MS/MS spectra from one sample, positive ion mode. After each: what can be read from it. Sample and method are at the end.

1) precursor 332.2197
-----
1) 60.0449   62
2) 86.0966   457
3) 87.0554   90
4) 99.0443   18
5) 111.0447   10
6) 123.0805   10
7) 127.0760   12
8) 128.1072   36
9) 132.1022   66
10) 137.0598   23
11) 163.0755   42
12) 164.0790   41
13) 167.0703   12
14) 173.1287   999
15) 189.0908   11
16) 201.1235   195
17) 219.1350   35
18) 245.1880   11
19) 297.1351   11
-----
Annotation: Tentatively Ser-Ile-Leu, CCC(C)C(NC(=O)C(N)CO)C(=O)NC(CC(C)C)C(=O)O or a related isomer (C15H29N3O5, [M+H]+). It comes off at 153 s.
Ranked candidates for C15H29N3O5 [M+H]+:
- 0.16 Ser-Ile-Ile, CCC(C)C(NC(=O)C(NC(=O)C(N)CO)C(C)CC)C(=O)O
- 0.10 Ser-Ile-Leu, CCC(C)C(NC(=O)C(N)CO)C(=O)NC(CC(C)C)C(=O)O
- 0.04 Ser-Leu-Leu, CC(C)CC(NC(=O)C(CC(C)C)NC(=O)C(N)CO)C(=O)O
- 0.04 Ser-Leu-Ile, CCC(C)C(NC(=O)C(CC(C)C)NC(=O)C(N)CO)C(=O)O
- 0.66 not listed
Fragment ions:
- 201.1235 C9H17N2O3+
- 173.1287 C8H17N2O2+
- 163.0755 C10H11O2+
- 132.1022 C6H14NO2+
- 87.0554 C3H7N2O+
- 86.0966 C5H12N+
- 60.0449 C2H6NO+

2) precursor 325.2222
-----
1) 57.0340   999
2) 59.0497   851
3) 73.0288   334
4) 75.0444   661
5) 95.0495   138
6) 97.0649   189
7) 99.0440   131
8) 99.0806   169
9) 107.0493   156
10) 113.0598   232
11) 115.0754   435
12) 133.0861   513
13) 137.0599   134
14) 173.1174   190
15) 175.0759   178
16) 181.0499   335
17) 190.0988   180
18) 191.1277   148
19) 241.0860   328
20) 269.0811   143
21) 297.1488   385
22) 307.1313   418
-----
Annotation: Ion formula probably C15H33O7+. It comes off at 157 s.
Ranked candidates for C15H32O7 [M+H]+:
- 0.05 CC(O)COC(C)COC(CO)CC(O)C(C)OCC(C)O
- 0.05 CC(O)COC(C)COC(CO)COC(C)COC(C)CO (in silico)
- 0.04 CC(O)COC(C)COC(C)C(O)CC(CO)OCC(C)O
- 0.03 CC(O)COC(C)COCC(O)COC(C)COC(C)CO
- 0.03 CC(CO)OCC(C)OCC(C)OCC(C)OCC(O)CO (in silico)
- 0.80 not listed
Fragment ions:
- 191.1277 C9H19O4+
- 173.1174 C9H17O3+
- 137.0599 C8H9O2+
- 133.0861 C6H13O3+
- 115.0754 C6H11O2+
- 113.0598 C6H9O2+
- 107.0493 C7H7O+
- 99.0806 C6H11O+
- 99.0440 C5H7O2+
- 97.0649 C6H9O+
- 95.0495 C6H7O+
- 75.0444 C3H7O2+
- 73.0288 C3H5O2+
- 59.0497 C3H7O+
- 57.0340 C3H5O+

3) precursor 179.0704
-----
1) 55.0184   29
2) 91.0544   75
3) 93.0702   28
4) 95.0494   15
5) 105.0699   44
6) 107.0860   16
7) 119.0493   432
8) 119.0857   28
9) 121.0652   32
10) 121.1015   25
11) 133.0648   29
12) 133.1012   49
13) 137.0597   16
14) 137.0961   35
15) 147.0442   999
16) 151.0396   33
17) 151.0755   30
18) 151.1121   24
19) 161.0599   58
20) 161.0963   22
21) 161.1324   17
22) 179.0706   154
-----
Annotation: Tentatively Methyl 4-hydroxycinnamate, COC(=O)C=Cc1ccc(O)cc1 or a related isomer (C10H10O3, [M+H]+). It comes off at 197 s.
Ranked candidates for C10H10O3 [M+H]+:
- 0.39 Methyl 4-hydroxycinnamate, COC(=O)C=Cc1ccc(O)cc1
- 0.07 Coniferyl aldehyde, COc1cc(C=CC=O)ccc1O
- 0.54 not listed
Fragment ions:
- 179.0706 C10H11O3+ (precursor)
- 161.0599 C10H9O2+ loss of H2O
- 147.0442 C9H7O2+ loss of CH4O
- 119.0493 C8H7O+ loss of C2H4O2
- 105.0699 C8H9+ loss of C2H2O3
- 91.0544 C7H7+ loss of C3H4O3

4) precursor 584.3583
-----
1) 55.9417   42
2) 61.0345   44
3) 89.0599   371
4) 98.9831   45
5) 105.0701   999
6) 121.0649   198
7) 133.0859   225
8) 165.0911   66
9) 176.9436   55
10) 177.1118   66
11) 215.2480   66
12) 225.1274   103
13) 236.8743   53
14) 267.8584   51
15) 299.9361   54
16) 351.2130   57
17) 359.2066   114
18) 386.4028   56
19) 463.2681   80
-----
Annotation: By mass alone: 133.0859 C6H13O3+, 121.0649 C8H9O+, 105.0701 C8H9+, 89.0599 C4H9O2+. Possible markers: 133.0859 (polyethylene glycol unit), 89.0599 (polyethylene glycol unit). It comes off at 333 s.

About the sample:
Organism or sample type: Homo sapiens
Acquired on: Q Exactive
Material: skin swab
Study: Pharm vs Control Skin study
MassIVE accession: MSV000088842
